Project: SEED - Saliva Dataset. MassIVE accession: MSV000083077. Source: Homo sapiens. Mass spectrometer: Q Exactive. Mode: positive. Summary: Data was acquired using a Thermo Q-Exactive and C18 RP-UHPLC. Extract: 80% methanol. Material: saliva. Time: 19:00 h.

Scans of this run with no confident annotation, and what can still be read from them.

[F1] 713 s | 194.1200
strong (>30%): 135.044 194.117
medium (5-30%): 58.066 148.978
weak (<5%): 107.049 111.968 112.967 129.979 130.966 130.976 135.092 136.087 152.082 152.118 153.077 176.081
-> Fragments with one fitting formula: 58.066 C3H8N+.

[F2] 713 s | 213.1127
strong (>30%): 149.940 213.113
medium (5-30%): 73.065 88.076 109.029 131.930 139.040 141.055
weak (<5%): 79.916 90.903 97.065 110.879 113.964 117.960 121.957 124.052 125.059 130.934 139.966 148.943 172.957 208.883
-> Composition C11H17O4+; not identified further. This scan alone may not settle the call.

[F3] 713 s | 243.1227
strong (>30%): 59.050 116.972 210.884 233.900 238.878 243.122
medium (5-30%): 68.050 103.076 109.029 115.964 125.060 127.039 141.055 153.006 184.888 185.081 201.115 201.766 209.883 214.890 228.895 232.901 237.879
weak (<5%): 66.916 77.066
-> Fragments with one fitting formula: 141.055 C7H9O3+, 109.029 C6H5O2+, 103.076 C5H11O2+, 68.050 C4H6N+, 59.050 C3H7O+.

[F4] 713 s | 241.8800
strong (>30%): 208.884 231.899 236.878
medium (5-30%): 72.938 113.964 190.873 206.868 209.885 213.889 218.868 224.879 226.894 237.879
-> Likely inorganic or metal-containing ion.

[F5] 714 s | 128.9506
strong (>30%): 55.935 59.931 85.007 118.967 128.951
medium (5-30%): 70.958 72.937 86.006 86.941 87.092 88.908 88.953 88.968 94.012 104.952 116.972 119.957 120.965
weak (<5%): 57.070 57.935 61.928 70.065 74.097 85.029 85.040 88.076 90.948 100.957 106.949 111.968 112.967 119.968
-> Likely inorganic or metal-containing ion.

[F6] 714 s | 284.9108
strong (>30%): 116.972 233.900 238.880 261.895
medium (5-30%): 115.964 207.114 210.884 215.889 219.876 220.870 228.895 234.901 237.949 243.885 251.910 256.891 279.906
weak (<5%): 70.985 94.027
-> Likely inorganic or metal-containing ion.

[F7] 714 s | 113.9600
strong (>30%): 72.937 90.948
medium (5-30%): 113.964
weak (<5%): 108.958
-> Likely inorganic or metal-containing ion.

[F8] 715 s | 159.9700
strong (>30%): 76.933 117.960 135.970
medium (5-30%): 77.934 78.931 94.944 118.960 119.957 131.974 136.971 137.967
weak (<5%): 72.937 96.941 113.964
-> Likely inorganic or metal-containing ion.

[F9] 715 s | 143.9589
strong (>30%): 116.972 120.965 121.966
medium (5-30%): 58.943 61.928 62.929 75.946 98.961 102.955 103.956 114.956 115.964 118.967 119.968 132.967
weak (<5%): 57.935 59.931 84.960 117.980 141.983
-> Likely inorganic or metal-containing ion.

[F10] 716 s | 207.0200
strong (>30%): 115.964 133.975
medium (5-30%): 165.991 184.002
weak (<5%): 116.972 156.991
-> Likely inorganic or metal-containing ion. This scan alone may not settle the call.

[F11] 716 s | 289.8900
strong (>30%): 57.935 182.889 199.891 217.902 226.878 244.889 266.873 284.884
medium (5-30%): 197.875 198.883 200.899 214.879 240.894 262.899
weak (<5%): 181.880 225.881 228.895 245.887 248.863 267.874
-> Likely inorganic or metal-containing ion.

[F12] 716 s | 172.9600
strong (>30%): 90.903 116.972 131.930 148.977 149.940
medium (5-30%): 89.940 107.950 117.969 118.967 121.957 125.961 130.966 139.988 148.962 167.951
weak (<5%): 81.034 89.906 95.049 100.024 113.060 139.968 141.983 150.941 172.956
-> Likely inorganic or metal-containing ion.

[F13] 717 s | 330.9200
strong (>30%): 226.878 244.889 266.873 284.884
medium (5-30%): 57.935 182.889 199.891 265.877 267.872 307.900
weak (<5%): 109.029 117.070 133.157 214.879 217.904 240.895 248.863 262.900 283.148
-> Likely inorganic or metal-containing ion.

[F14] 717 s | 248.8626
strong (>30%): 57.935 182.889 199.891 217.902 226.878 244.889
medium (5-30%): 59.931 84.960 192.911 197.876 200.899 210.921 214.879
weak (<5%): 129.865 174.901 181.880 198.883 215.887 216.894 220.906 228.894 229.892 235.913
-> Likely inorganic or metal-containing ion.

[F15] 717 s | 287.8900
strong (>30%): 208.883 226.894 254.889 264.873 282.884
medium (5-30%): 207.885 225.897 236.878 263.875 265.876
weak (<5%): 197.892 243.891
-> Likely inorganic or metal-containing ion.

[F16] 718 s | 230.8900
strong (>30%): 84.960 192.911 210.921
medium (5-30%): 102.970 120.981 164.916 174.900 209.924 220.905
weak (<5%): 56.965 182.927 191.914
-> Likely inorganic or metal-containing ion.
